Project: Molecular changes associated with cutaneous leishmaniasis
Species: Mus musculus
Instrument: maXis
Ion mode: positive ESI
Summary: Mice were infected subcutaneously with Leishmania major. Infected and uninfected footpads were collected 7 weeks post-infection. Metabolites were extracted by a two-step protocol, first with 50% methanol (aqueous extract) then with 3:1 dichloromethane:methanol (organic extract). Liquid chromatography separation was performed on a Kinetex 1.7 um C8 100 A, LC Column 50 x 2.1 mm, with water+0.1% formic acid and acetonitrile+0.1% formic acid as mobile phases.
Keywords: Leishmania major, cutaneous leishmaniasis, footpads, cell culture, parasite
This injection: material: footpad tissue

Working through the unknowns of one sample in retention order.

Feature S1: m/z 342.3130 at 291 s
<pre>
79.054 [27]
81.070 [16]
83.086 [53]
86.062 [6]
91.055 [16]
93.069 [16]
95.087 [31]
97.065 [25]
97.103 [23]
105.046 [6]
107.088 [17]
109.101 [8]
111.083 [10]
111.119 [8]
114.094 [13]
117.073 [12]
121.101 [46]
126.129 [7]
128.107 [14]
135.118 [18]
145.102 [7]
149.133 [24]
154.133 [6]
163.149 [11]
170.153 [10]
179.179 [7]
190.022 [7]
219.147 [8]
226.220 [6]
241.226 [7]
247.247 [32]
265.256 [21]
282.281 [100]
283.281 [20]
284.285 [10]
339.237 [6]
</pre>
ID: Fragments with one fitting formula: 135.118 C10H15+, 126.129 C8H16N+, 111.119 C8H15+, 95.087 C7H11+, 83.086 C6H11+.

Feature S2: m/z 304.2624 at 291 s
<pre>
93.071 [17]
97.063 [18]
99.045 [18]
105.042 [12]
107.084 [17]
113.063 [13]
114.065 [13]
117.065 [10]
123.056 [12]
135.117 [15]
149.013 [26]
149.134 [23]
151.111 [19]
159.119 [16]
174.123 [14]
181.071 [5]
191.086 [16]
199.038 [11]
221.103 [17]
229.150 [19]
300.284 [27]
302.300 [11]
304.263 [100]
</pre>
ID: Tentative composition C20H34NO+. This scan alone may not settle the call. Much of the strong signal is not assigned to this ion.

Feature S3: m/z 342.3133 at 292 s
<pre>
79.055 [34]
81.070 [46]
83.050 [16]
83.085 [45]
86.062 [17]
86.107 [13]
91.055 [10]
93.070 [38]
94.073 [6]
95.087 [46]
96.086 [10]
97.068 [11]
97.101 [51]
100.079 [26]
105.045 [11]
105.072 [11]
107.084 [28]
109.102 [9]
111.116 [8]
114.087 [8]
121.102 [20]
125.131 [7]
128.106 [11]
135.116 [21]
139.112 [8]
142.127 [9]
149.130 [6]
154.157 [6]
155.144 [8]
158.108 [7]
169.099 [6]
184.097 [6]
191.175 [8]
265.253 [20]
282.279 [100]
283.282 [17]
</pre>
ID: Fragments with one fitting formula: 121.102 C9H13+, 111.116 C8H15+, 109.102 C8H13+, 97.101 C7H13+, 95.087 C7H11+, 86.062 C4H8NO+, 83.085 C6H11+, 79.055 C6H7+. Formula candidates: C19H40N3O2+ 0.11.

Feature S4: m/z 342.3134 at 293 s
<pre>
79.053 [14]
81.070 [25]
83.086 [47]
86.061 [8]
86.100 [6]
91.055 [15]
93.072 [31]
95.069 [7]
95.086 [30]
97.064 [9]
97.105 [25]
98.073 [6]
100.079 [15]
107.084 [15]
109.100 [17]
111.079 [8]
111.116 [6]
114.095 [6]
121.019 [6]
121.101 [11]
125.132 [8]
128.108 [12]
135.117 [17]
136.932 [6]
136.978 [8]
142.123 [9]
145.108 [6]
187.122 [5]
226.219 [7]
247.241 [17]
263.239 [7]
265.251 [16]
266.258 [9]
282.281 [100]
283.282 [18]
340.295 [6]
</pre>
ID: Fragments with one fitting formula: 125.132 C9H17+, 111.116 C8H15+, 86.061 C4H8NO+, 83.086 C6H11+.

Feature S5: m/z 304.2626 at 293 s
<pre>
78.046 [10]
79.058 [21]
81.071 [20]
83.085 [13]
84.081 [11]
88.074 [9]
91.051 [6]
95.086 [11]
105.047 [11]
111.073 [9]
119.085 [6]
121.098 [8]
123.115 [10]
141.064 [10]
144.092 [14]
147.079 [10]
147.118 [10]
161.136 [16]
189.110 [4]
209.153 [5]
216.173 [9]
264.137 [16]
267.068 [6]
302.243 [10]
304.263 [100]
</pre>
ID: Tentative composition C20H34NO+. This scan alone may not settle the call.

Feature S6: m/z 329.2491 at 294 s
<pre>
79.054 [63] = C6H7+
81.070 [47] = C6H9+
83.086 [12] = C6H11+
91.055 [100] = C7H7+
92.058 [17]
93.069 [31] = C7H9+
95.087 [27] = C7H11+
97.067 [8] = C6H9O+
105.046 [21]
105.070 [59] = C8H9+
107.087 [12] = C8H11+
109.103 [14] = C8H13+
117.071 [35] = C9H9+
118.076 [9]
119.085 [34] = C9H11+
121.099 [15]
129.068 [9] = C10H9+
130.075 [11]
131.085 [39] = C10H11+
133.102 [13] = C10H13+
143.087 [8] = C11H11+
144.089 [10]
145.102 [19] = C11H13+
147.117 [13] = C11H15+
149.133 [8] = C11H17+
157.101 [8] = C12H13+
159.117 [15] = C12H15+
161.131 [15] = C12H17+
167.086 [8] = C13H11+
169.103 [12] = C13H13+
171.119 [10] = C13H15+
173.134 [10] = C13H17+
181.100 [8]
185.137 [7]
269.226 [6] = C20H29+ (C2H4O2 lost)
329.245 [21] = precursor
</pre>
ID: Tentative composition C22H33O2+. This scan alone may not settle the call.

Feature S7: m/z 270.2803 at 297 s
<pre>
83.086 [14] = C6H11+
88.075 [19] = C4H10NO+
102.091 [4] = C5H12NO+
103.096 [5]
116.067 [6]
116.106 [4] = C6H14NO+
116.971 [3]
134.995 [3]
136.037 [4]
154.160 [4] = C10H20N+
172.173 [4]
190.005 [6]
228.225 [4]
239.187 [7]
270.279 [100] = precursor
</pre>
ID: Tentative composition C17H36NO+.
Possible structures for C17H35NO [M+H]+ (probability): Capsi-amide, CC(=O)NCCCCCCCCCCCCC(C)C, p=0.34; N-pentadecylacetamide, CCCCCCCCCCCCCCCNC(C)=O, p=0.07; N-(11-methyldodecyl)butanamide, CCCC(=O)NCCCCCCCCCCC(C)C, p=0.03; not listed, p=0.56

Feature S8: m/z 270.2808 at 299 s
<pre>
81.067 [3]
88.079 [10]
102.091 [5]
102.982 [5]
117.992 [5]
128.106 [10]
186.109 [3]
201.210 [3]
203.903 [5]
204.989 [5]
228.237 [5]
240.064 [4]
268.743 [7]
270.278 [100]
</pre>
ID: The ion is C17H36NO+. This scan alone may not settle the call.
